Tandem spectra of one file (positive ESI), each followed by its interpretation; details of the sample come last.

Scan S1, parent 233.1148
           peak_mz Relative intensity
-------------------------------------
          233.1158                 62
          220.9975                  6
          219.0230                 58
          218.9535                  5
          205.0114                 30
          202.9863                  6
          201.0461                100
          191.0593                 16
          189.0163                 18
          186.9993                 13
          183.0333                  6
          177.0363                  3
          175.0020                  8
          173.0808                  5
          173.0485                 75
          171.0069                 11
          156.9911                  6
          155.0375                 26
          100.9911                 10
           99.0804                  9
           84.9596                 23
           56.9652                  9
Low-mass fragments fit 173.0808 C8H13O4+, 99.0804 C6H11O+. No formula scored well. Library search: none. The spectrum may be mixed. tR 526 s. CE 32.

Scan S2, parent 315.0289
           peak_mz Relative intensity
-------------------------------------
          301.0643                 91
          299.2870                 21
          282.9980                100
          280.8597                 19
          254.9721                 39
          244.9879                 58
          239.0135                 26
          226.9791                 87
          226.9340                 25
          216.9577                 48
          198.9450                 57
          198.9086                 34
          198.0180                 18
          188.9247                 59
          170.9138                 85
Reads as inorganic or metal-containing ion. (p = 0.65). tR 531 s. CE 32.

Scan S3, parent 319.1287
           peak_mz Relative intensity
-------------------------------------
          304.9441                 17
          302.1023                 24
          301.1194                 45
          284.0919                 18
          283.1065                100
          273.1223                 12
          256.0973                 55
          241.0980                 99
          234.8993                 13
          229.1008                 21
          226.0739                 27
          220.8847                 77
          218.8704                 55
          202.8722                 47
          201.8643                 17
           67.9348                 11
Ion formula probably C16H19N2O5+. The spectrum may be mixed. tR 525 s. CE 32.

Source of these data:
Organism: Homo sapiens
Instrument: Thermo Q Exactive HF-X Orbitrap
Run type: standard
Material: NIST SRM 1950 blood plasma
Sample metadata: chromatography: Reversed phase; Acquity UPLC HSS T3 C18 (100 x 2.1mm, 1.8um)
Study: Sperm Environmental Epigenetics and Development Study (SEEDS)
